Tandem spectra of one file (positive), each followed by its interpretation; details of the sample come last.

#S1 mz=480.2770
{116.0698, 19} <C5H10NO2+>;{127.0859, 19} <C6H11N2O+>;{155.0807, 100} <C7H11N2O2+>;{183.1486, 67} <C10H19N2O+>;{211.1439, 17} <C11H19N2O2+>;{240.1701, 19} <C12H22N3O2+>;{252.1336, 34} <C12H18N3O3+>;{337.2224, 69};{365.2178, 45} <C18H29N4O4+ loss of C5H9NO2>;{480.2805, 22} <precursor>
Call: [M+H]+ of C23H37N5O6; a weak lead is CCC(C)C(NC(=O)C1CCCN1C(=O)CNC(=O)C1CCCN1)C(=O)N1CCCC1C(=O)O or something close to it. Class: Polypeptides. Confidence 0.56. tR 4.4 min.
Candidates for C23H37N5O6 [M+H]+, with the chance of each: CCC(C)C(NC(=O)C1CCCN1C(=O)CNC(=O)C1CCCN1)C(=O)N1CCCC1C(=O)O (0.56); CC(C)CC(NC(=O)C1CCCN1C(=O)CNC(=O)C1CCCN1)C(=O)N1CCCC1C(=O)O (in silico) (0.03); something else (0.41)

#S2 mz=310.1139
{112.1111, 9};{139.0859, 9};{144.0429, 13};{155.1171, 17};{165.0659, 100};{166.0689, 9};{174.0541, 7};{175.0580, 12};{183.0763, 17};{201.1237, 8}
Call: Low-mass fragments fit 112.1111 C7H14N+. tR 4.5 min.

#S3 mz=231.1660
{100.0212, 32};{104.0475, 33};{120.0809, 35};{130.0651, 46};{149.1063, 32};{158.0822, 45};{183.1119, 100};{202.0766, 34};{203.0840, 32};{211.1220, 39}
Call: Unknown. tR 4.5 min.

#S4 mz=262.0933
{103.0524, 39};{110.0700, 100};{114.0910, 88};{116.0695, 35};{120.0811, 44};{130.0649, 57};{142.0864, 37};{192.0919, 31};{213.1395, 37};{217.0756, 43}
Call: Low-mass fragments fit 116.0695 C5H10NO2+. tR 4.5 min.

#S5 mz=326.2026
{110.0707, 15} <C5H8N3+>;{116.0699, 68} <C5H10NO2+>;{120.0796, 37} <C8H10N+>;{137.0707, 16} <C7H9N2O+ loss of C9H19NO3>;{146.0599, 13} <C9H8NO+ loss of C7H20N2O3>;{167.1530, 12} <C10H19N2+ loss of C6H9NO4>;{183.1488, 100} <C10H19N2O+ loss of C6H9NO3>;{184.1521, 18};{211.1433, 19} <C11H19N2O2+ loss of C5H9NO2>;{324.2265, 20}
Call: Ion C16H28N3O4+, likely [M+H]+ of C16H27N3O4; structure open. Confidence 0.79. tR 4.5 min.

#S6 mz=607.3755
{116.0699, 7} <C5H10NO2+>;{169.1333, 28} <C9H17N2O+>;{197.1281, 57} <C10H17N2O2+>;{213.1229, 100} <C10H17N2O3+>;{214.1262, 10};{296.1962, 61};{297.1992, 9};{367.2697, 8};{395.2645, 33};{607.3795, 12} <precursor>
Call: [M+H]+ of C30H50N6O7; a weak lead is CC(C)C(NC(=O)C1CCCN1)C(=O)NC(C(=O)NC(C(=O)N1CCCC1C(=O)N1CCCC1C(=O)O)C(C)C)C(C)C or something close to it. Class: Polypeptides. Confidence 0.65. tR 4.6 min.
Candidates for C30H50N6O7 [M+H]+, with the chance of each: CC(C)C(NC(=O)C1CCCN1)C(=O)NC(C(=O)NC(C(=O)N1CCCC1C(=O)N1CCCC1C(=O)O)C(C)C)C(C)C (0.65); CC(C)C(N)C(=O)N1CCCC1C(=O)NC(C(=O)NC(C(=O)N1CCCC1C(=O)N1CCCC1C(=O)O)C(C)C)C(C)C (in silico) (0.04); something else (0.31)

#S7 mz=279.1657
{95.0590, 10} <C5H7N2+ loss of C10H16O3>;{100.1107, 13} <C6H14N+ loss of C9H9NO3>;{112.0860, 15};{114.0903, 100} <C6H12NO+ loss of C9H11NO2>;{128.1060, 12} <C7H14NO+ loss of C8H9NO2>;{142.0855, 21} <C7H12NO2+ loss of C8H11NO>;{191.0855, 20};{192.0928, 31};{203.0855, 11};{220.0879, 33}
Call: Tentative composition C15H23N2O3+. This scan alone may not settle the call. Confidence 0.53. tR 4.7 min.

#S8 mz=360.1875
{116.0697, 72} <C5H10NO2+>;{117.0729, 5};{120.0798, 76} <C8H10N+>;{121.0832, 5};{170.0595, 7} <C11H8NO+ loss of C8H18N2O3>;{213.1228, 6} <C10H17N2O3+ loss of C9H9NO>;{217.1333, 100} <C13H17N2O+ loss of C6H9NO3>;{218.1369, 13};{245.1283, 21} <C14H17N2O2+ loss of C5H9NO2>;{263.1388, 16} <C14H19N2O3+ loss of C5H7NO>
Call: [M+H]+ of C19H25N3O4; a weak lead is Pro-Phe-Pro, O=C(NC(Cc1ccccc1)C(=O)N1CCCC1C(=O)O)C1CCCN1 or something close to it. Confidence 0.58. tR 4.7 min.
Candidates for C19H25N3O4 [M+H]+, with the chance of each: Pro-Phe-Pro, O=C(NC(Cc1ccccc1)C(=O)N1CCCC1C(=O)O)C1CCCN1 (0.58); Phe-Pro-Pro, NC(Cc1ccccc1)C(=O)N1CCCC1C(=O)N1CCCC1C(=O)O (0.08); something else (0.34)

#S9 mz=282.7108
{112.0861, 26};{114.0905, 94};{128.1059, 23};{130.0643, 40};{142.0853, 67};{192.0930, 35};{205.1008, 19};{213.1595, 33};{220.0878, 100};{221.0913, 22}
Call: Unassigned. tR 4.7 min.

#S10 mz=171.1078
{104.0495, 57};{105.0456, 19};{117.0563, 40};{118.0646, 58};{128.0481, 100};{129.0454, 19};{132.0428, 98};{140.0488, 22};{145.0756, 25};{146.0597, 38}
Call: Not annotated. tR 4.8 min.

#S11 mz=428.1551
{99.0900, 7} <C5H11N2+>;{116.0696, 19} <C5H10NO2+>;{120.0800, 17} <C8H10N+>;{136.0745, 14} <C8H10NO+>;{182.0490, 91};{183.0515, 6};{248.0954, 20} <C11H14N5S+ loss of C6H12O6>;{266.1065, 100} <C11H16N5OS+ loss of C6H10O5>;{267.1092, 12};{428.1594, 8} <precursor>
Call: Ion C17H26N5O6S+, likely [M+H]+ of C17H25N5O6S; structure open. Confidence 0.87. tR 4.8 min.
Candidates for C17H25N5O6S [M+H]+, with the chance of each: CSc1nc(NCC=C(C)COC2OC(CO)C(O)C(O)C2O)c2[nH]cnc2n1 (in silico) (0.13); CSc1nc(NCC=C(C)CO)c2ncn(C3OC(CO)C(O)C(O)C3O)c2n1 (in silico) (0.03); something else (0.84)

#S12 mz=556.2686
{116.0702, 6} <C5H10NO2+>;{120.0799, 13} <C8H10N+>;{213.1236, 10};{235.1056, 3};{313.1547, 5};{316.1625, 4};{362.1684, 6};{459.2205, 21};{460.2232, 5};{556.2729, 100} <precursor>
Call: Ion C26H39N5NaO7+, likely [M+Na]+ of C26H39N5O7; structure open. Confidence 0.78. tR 4.8 min.

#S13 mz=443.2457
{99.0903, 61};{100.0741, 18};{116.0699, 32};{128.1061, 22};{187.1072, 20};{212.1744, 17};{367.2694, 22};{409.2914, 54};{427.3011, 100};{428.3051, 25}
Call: Low-mass fragments fit 116.0699 C5H10NO2+, 99.0903 C5H11N2+. tR 4.8 min.

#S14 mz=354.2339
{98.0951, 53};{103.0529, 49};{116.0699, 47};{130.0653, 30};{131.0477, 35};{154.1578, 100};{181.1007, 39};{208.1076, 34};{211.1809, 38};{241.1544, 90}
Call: Low-mass fragments fit 154.1578 C10H20N+, 116.0699 C5H10NO2+, 98.0951 C6H12N+. Tentative formulas, best first: C18H32N3O4+ 0.08. tR 4.9 min.

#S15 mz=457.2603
{102.0540, 91} <C4H8NO2+>;{110.0704, 39} <C5H8N3+>;{116.0697, 100} <C5H10NO2+>;{120.0809, 30} <C8H10N+>;{127.0856, 48} <C6H11N2O+>;{181.0979, 55} <C9H13N2O2+>;{197.0918, 99} <C9H13N2O3+>;{209.0928, 82};{213.1229, 72} <C10H17N2O3+>;{280.1643, 52} <C14H22N3O3+ loss of C7H15NO4>
Call: Ion C21H37N4O7+, likely [M+H]+ of C21H36N4O7; structure open. This scan alone may not settle the call. Confidence 0.79. tR 4.9 min.

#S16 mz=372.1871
{100.0748, 10} <C5H10NO+>;{116.0699, 22} <C5H10NO2+>;{128.0698, 48} <C6H10NO2+>;{132.0798, 100} <C9H10N+>;{201.1383, 43} <C13H17N2+ loss of C7H9NO4>;{202.1422, 8};{211.1070, 9} <C10H15N2O3+ loss of C10H11NO>;{229.1328, 17} <C14H17N2O+ loss of C6H9NO3>;{257.1289, 15} <C15H17N2O2+ loss of C5H9NO2>;{275.1386, 14} <C15H19N2O3+ loss of C5H7NO>
Call: Tentative composition C20H26N3O4+. Confidence 0.65. tR 4.9 min.

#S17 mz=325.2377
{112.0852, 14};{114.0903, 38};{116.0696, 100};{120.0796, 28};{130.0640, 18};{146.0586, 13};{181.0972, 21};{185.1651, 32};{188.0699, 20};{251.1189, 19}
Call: Low-mass fragments fit 116.0696 C5H10NO2+. tR 4.9 min.

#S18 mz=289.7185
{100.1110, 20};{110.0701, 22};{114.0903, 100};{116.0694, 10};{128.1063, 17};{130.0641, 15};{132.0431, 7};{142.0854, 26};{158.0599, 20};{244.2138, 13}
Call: Unassigned. tR 4.9 min.

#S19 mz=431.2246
{99.0906, 23} <C5H11N2+>;{116.0691, 98} <C5H10NO2+>;{120.0798, 71} <C8H10N+>;{128.1064, 25} <C7H14NO+>;{141.1012, 92} <C7H13N2O+>;{169.0968, 100} <C8H13N2O2+>;{170.0596, 36} <C11H8NO+>;{192.1026, 29} <C11H14NO2+>;{213.1232, 28} <C10H17N2O3+>;{427.3020, 23}
Call: Ion C22H31N4O5+, likely [M+H]+ of C22H30N4O5; structure open. Class: Polypeptides. Confidence 0.85. tR 4.9 min.
Candidates for C22H30N4O5 [M+H]+, with the chance of each: CC(N)C(=O)N1CCCC1C(=O)NC(Cc1ccccc1)C(=O)N1CCCC1C(=O)O (in silico) (0.08); CC(NC(=O)C1CCCN1)C(=O)NC(Cc1ccccc1)C(=O)N1CCCC1C(=O)O (in silico) (0.03); something else (0.89)

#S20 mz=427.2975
{99.0906, 39} <C5H11N2+>;{116.0697, 100} <C5H10NO2+>;{120.0797, 45} <C8H10N+>;{141.1017, 37} <C7H13N2O+>;{169.0974, 69} <C8H13N2O2+>;{183.1490, 49} <C10H19N2O+>;{211.1443, 75} <C11H19N2O2+>;{213.1221, 38} <C10H17N2O3+>;{409.2903, 34} <C20H37N6O3+ loss of H2O>;{427.3020, 51} <precursor>
Call: Ion C20H39N6O4+, likely [M+H]+ of C20H38N6O4; structure open. Confidence 0.88. tR 5.0 min.
Candidates for C20H38N6O4 [M+H]+, with the chance of each: leupeptin, CC(=O)NC(CC(C)C)C(=O)NC(CC(C)C)C(=O)NC(C=O)CCCNC(=N)N (0.15); CCC(C)C(NC(=O)C(CC(C)C)NC(C)=O)C(=O)NC1CCCN(C(=N)N)C1O (0.03); something else (0.82)

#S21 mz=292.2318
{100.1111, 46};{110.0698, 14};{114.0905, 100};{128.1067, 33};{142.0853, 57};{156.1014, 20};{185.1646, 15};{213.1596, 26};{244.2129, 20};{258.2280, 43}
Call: Low-mass fragments fit 100.1111 C6H14N+. tR 5.0 min.

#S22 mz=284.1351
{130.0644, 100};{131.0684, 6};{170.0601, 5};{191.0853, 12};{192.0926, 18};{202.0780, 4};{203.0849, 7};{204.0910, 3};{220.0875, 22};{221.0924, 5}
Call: Reads as calcium adduct ion (CaC10H25N2O3Na+). Confidence 0.56. tR 5.0 min.

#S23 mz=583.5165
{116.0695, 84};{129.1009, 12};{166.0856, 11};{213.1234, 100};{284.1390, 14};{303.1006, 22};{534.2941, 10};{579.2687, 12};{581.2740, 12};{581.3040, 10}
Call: Low-mass fragments fit 116.0695 C5H10NO2+. tR 5.0 min.

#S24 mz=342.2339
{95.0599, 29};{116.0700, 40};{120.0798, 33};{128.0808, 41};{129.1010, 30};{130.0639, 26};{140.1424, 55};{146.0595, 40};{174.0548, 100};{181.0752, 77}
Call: Low-mass fragments fit 140.1424 C9H18N+, 116.0700 C5H10NO2+. tR 5.0 min.

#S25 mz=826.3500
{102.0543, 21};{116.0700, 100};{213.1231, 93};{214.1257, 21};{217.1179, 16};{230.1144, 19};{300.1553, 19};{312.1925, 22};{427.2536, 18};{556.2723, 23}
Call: Low-mass fragments fit 116.0700 C5H10NO2+, 102.0543 C4H8NO2+. tR 5.0 min.

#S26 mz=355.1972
{98.0950, 64} <C6H12N+>;{110.0701, 32};{112.1109, 100} <C7H14N+>;{116.0700, 58} <C5H10NO2+>;{120.0791, 31} <C8H10N+>;{130.0626, 17} <C9H8N+>;{144.0806, 15} <C10H10N+>;{181.0760, 34} <C12H9N2+ loss of C9H18O3>;{211.1820, 38};{220.0868, 27}
Call: Tentative composition C21H27N2O3+. This scan alone may not settle the call. Confidence 0.75. tR 5.0 min.

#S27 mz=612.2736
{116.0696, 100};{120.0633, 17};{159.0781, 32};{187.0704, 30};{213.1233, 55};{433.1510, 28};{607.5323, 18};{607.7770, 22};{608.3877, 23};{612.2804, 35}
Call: Low-mass fragments fit 120.0633 C4H10NO3+, 116.0696 C5H10NO2+. tR 5.1 min.

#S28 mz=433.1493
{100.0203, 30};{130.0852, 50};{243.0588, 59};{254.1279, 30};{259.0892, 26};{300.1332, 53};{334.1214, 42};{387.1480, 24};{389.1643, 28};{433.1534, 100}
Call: Losses from the precursor: CH2O2 to 387.1480. Tentative formulas, best first: C21H26N2O6P+ 0.10. tR 5.1 min.

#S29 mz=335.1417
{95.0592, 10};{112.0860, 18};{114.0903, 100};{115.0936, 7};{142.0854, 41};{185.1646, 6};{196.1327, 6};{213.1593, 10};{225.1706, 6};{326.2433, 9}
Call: Tentative formulas, best first: C13H23N2O8+ 0.33. tR 5.1 min.

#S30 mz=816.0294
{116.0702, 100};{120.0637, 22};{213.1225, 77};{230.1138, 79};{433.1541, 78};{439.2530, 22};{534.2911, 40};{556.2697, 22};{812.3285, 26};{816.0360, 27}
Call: Low-mass fragments fit 120.0637 C4H10NO3+, 116.0702 C5H10NO2+. tR 5.1 min.

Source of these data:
Sample origin: Photorhabdus or Xenorhabdus
Instrument: impact
Preparation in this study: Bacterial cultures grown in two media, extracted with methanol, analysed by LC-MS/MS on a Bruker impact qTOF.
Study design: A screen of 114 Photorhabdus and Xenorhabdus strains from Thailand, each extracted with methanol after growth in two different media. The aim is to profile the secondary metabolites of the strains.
This injection: material: bacterial culture extract; method: Bruker impact qTOF LC-MS/MS; extract: methanol
Project: PhotoXeno Thai screen
Repository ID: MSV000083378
